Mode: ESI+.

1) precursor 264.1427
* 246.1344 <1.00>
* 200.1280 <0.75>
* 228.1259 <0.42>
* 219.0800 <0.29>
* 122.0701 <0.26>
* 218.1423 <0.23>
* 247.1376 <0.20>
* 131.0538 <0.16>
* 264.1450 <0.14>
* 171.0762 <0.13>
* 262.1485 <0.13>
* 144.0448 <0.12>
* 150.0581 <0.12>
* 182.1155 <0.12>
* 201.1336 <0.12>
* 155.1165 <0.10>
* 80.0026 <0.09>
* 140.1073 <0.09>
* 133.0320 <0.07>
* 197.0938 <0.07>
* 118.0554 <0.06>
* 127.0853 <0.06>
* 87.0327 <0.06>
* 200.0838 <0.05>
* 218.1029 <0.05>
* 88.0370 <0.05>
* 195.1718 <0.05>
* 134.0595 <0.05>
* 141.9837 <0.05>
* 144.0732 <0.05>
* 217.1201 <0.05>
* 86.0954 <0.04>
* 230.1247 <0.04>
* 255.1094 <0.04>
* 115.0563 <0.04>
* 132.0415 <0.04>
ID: Ion formula probably C11H22NO6+. This scan alone may not settle the call. It comes off at 49 s.

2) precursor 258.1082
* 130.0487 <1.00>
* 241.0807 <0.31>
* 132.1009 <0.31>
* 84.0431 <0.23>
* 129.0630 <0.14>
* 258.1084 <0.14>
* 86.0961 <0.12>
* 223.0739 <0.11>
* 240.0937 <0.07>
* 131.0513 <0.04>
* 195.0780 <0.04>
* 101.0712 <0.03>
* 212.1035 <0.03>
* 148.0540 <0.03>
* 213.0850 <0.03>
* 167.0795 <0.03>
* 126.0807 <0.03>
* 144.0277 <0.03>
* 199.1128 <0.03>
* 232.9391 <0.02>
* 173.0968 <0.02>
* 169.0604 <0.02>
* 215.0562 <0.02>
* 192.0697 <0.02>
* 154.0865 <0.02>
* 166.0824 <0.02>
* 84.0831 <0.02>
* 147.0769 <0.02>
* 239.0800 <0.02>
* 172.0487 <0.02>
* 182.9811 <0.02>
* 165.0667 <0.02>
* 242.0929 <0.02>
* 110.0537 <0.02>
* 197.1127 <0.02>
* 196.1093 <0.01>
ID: C10H16N3O5+; most likely C10H15N3O5 as [M+H]+. No structure assigned. Class: Carboxylic acids and derivatives. Confidence 0.81. It comes off at 31 s.
Possible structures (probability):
gamma-Glutamylglutamine, NC(=O)CCC(NC(=O)CCC(N)C(=O)O)C(=O)O as [M+H-H2O]+ (10%)
C=C(NC(C)=O)C(=O)NC(CCC(N)=O)C(=O)O as [M+H]+ (in silico) (3%)
Gln-Glu, NC(=O)CCC(N)C(=O)NC(CCC(=O)O)C(=O)O as [M+H-H2O]+ (3%)
not listed (84%)
Assigned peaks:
m/z 258.1084 C10H16N3O5+ precursor
m/z 241.0807 C10H13N2O5+
m/z 132.1009 C6H14NO2+
m/z 130.0487 C5H8NO3+
m/z 86.0961 C5H12N+
m/z 84.0431 C4H6NO+

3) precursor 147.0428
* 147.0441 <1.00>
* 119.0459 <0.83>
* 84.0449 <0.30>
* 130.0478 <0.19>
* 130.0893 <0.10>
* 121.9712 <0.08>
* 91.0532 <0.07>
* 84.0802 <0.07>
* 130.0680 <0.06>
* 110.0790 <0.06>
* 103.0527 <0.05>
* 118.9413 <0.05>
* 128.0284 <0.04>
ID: Fragments with one fitting formula: 91.0532 C7H7+, 84.0802 C5H10N+. No formula scored well. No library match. It comes off at 36 s.

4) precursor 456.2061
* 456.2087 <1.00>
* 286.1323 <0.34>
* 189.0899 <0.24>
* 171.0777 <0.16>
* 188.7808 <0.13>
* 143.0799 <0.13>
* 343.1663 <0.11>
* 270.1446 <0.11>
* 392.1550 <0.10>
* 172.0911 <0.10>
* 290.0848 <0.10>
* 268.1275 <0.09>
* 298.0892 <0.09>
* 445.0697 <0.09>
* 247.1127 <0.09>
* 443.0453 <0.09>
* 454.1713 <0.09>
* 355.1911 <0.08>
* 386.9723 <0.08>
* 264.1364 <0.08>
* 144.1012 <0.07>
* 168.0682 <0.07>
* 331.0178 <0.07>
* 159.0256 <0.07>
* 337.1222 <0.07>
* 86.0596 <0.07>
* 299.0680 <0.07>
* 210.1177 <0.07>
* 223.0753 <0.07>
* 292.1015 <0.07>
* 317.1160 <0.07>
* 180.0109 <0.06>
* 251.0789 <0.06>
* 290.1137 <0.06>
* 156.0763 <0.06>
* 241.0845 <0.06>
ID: Fragments with one fitting formula: 144.1012 C7H14NO2+, 143.0799 C6H11N2O2+, 86.0596 C4H8NO+. Formula candidates: C23H30N5O3S+, score 0.11. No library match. It comes off at 72 s.

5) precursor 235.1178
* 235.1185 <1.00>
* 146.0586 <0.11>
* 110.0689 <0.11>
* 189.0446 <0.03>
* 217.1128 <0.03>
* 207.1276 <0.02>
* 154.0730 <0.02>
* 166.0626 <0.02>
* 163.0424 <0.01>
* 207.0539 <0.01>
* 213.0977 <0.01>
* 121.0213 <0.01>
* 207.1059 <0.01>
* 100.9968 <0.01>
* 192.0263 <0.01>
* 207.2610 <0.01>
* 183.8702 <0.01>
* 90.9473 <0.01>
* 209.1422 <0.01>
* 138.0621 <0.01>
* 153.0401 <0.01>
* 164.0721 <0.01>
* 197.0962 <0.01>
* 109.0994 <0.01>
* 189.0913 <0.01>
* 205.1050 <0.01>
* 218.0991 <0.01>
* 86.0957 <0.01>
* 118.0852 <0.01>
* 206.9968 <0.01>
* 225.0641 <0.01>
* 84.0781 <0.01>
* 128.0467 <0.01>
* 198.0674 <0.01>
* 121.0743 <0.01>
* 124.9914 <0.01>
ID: Ion formula probably C11H15N4O2+. This scan alone may not settle the call. It comes off at 42 s.

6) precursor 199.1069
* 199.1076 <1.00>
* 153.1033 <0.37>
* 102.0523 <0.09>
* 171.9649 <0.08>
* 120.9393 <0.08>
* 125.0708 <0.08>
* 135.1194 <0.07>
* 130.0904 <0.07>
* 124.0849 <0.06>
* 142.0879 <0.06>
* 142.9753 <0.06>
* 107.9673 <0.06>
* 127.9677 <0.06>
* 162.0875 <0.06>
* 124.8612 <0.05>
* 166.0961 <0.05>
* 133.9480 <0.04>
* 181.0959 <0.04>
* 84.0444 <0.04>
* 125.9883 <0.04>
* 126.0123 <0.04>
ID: Ion formula probably C9H15N2O3+. This ion alone may not settle the call. It comes off at 50 s.

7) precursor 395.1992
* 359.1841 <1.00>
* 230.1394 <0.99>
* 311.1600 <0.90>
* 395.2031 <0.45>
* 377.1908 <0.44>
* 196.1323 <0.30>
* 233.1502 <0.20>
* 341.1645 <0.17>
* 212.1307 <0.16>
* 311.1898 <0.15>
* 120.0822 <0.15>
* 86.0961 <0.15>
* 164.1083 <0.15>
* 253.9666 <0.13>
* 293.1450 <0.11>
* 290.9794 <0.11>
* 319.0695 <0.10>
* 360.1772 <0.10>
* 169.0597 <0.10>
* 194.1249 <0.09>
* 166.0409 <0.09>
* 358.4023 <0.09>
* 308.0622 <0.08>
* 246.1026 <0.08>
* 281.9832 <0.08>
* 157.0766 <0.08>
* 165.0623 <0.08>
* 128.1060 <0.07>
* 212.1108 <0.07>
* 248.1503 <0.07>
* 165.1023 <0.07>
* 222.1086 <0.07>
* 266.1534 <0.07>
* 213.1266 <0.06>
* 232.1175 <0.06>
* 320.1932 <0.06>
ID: Fragments with one fitting formula: 169.0597 C7H9N2O3+, 86.0961 C5H12N+. No formula scored well. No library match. It comes off at 79 s.

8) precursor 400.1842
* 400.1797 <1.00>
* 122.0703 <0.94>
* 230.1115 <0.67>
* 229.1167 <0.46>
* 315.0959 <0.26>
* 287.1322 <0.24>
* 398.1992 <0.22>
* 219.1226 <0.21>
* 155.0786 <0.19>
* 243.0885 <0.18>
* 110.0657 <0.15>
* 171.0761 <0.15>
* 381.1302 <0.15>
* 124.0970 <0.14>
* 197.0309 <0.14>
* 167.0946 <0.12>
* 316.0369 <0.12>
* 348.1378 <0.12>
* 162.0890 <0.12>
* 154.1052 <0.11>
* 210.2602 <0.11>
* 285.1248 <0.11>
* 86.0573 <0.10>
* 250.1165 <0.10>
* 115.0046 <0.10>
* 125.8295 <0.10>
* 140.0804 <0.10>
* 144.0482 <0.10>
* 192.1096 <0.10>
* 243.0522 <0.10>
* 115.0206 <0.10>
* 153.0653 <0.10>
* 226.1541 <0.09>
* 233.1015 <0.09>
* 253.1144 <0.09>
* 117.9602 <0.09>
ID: Fragments with one fitting formula: 153.0653 C7H9N2O2+, 140.0804 C6H10N3O+, 122.0703 C6H8N3+. No formula scored well. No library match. It comes off at 49 s.

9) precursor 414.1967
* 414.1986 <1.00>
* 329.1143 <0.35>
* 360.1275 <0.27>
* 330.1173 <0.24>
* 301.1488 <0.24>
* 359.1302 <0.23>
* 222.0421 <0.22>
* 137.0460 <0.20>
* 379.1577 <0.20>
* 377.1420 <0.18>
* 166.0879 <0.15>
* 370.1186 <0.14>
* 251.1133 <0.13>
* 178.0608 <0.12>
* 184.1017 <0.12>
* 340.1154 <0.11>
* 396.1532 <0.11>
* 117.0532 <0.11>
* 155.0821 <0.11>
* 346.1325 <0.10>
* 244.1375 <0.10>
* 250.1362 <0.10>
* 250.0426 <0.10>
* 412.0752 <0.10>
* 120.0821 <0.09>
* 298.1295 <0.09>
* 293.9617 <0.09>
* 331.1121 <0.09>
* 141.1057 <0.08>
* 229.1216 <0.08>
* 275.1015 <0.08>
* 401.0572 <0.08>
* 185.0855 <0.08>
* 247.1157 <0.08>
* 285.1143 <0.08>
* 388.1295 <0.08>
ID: Losses from the precursor: H2O + NH3 to 379.1577, C5H8 to 346.1325. Fragments with one fitting formula: 117.0532 C5H9O3+. No formula scored well. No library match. It comes off at 76 s.

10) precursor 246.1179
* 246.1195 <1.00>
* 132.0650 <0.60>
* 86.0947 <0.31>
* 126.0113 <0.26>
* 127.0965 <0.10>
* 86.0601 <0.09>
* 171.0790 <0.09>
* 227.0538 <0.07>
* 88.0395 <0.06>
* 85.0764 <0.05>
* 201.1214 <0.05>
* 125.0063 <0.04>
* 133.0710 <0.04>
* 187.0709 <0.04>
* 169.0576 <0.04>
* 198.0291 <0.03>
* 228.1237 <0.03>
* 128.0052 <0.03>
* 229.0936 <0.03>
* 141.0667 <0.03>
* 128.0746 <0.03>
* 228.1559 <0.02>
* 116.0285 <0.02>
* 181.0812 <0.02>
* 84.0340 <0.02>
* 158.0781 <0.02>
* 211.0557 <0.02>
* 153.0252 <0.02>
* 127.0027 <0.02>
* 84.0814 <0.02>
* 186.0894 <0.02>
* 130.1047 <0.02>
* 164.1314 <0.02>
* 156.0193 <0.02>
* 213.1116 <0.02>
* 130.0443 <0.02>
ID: Fragments with one fitting formula: 127.0965 C5H11N4+, 88.0395 C3H6NO2+. No formula scored well. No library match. It comes off at 56 s.

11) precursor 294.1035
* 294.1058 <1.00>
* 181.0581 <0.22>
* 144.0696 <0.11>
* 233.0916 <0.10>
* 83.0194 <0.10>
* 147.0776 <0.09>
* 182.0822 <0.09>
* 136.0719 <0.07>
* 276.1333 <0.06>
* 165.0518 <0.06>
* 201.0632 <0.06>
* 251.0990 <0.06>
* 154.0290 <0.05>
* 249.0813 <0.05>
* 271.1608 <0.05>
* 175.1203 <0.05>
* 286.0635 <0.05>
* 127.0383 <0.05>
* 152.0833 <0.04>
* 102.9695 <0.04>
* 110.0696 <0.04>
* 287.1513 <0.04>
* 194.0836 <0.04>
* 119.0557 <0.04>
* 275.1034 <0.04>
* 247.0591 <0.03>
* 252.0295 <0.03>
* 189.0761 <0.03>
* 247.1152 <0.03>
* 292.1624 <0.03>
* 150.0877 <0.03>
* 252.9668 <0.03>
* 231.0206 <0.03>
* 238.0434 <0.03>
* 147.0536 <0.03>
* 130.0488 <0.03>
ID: Losses from the precursor: CH3NO to 249.0813. Fragments with one fitting formula: 130.0488 C5H8NO3+. No formula scored well. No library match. It comes off at 86 s.

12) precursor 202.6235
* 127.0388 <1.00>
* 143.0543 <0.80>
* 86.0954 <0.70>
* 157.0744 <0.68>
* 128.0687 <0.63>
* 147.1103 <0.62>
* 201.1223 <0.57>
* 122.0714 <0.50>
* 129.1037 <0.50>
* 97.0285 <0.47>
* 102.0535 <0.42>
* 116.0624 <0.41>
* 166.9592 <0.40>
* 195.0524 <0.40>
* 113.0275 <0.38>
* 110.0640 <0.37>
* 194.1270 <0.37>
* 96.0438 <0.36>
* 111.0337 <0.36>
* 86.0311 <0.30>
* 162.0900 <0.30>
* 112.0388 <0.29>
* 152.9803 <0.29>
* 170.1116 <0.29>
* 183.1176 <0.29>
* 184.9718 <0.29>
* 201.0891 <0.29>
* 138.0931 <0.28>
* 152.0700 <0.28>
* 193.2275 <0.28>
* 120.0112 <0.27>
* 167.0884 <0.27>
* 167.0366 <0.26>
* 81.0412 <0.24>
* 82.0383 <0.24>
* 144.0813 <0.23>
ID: No formula scored well. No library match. It comes off at 48 s.

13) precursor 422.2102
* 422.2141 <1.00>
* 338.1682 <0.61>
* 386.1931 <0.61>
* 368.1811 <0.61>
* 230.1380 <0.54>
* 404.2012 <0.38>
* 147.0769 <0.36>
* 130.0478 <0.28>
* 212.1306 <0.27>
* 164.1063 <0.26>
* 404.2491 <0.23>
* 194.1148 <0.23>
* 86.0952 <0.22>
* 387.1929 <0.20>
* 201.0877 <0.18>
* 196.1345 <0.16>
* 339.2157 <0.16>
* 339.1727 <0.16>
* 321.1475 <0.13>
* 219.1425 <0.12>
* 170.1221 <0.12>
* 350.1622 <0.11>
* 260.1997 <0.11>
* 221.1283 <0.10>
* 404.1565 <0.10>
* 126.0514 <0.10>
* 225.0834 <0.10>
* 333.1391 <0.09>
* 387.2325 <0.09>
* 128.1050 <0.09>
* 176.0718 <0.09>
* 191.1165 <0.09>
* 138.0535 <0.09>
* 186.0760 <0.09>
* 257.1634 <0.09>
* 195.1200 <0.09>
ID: Fragments with one fitting formula: 164.1063 C10H14NO+, 86.0952 C5H12N+. No formula scored well. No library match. It comes off at 53 s.

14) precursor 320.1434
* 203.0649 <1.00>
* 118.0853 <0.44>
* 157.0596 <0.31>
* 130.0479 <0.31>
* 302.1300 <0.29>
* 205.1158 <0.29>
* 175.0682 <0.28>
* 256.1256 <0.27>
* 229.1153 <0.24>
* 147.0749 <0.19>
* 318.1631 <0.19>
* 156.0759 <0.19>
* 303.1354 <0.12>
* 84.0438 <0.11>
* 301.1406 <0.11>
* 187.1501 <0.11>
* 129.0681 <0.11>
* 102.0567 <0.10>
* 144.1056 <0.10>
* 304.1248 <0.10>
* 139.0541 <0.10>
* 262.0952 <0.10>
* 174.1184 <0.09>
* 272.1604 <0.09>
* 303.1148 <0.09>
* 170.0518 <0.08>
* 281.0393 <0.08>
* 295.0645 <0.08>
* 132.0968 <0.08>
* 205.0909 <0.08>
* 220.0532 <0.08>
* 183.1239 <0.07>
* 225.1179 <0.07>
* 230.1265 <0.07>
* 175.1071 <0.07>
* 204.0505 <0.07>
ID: C12H22N3O7+; most likely C12H21N3O7 as [M+H]+. No structure assigned. This scan alone may not settle the call. Confidence 0.75. It comes off at 50 s.
Possible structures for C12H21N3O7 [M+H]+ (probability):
Ser-Asp-Val, CC(C)C(NC(=O)C(CC(=O)O)NC(=O)C(N)CO)C(=O)O (15%)
Asp-Ser-Val, CC(C)C(NC(=O)C(CO)NC(=O)C(N)CC(=O)O)C(=O)O (6%)
not listed (79%)
Assigned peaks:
m/z 203.0649 C7H11N2O5+
m/z 175.1071 C7H15N2O3+
m/z 157.0596 C6H9N2O3+
m/z 156.0759 C6H10N3O2+
m/z 147.0749 C5H11N2O3+
m/z 139.0541 C11H7+
m/z 118.0853 C5H12NO2+
m/z 84.0438 C4H6NO+

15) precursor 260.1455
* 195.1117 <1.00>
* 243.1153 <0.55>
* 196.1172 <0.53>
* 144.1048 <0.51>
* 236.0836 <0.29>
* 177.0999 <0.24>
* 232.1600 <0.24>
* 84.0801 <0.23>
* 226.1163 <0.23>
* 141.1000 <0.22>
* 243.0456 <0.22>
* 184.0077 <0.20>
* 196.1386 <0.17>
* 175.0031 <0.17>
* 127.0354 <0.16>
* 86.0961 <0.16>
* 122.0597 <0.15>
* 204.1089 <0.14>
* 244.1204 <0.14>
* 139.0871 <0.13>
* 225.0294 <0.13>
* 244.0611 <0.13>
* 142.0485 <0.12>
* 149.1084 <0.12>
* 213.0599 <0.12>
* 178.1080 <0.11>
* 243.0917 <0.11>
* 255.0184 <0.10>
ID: Fragments with one fitting formula: 86.0961 C5H12N+, 84.0801 C5H10N+. No formula scored well. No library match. It comes off at 82 s.

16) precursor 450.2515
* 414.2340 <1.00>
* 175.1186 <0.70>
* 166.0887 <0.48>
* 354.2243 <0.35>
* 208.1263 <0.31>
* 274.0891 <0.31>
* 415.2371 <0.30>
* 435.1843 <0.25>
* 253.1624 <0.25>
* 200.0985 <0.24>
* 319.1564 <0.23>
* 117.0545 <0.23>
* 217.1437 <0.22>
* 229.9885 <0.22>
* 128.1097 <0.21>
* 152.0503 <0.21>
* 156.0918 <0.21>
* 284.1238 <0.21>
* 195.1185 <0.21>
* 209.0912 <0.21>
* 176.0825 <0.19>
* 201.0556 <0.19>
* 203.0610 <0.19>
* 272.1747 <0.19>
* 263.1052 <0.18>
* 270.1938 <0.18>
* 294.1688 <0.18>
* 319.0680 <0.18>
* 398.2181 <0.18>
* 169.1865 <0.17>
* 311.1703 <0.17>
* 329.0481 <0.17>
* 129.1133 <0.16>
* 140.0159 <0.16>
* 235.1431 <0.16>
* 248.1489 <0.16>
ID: Fragments with one fitting formula: 117.0545 C5H9O3+. No formula scored well. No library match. It comes off at 74 s.

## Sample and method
Organism or sample type: Homo sapiens
Mass spectrometer: maXis impact HD
Study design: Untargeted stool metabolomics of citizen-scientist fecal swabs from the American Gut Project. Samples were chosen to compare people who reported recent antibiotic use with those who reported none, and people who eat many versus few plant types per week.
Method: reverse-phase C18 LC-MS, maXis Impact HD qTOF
Extract: 90% ethanol-water
Material: stool (fecal swab)
Project: American Gut Phase 1 - Metabolomics
Keywords: human, stool, fecal, metabolome
MassIVE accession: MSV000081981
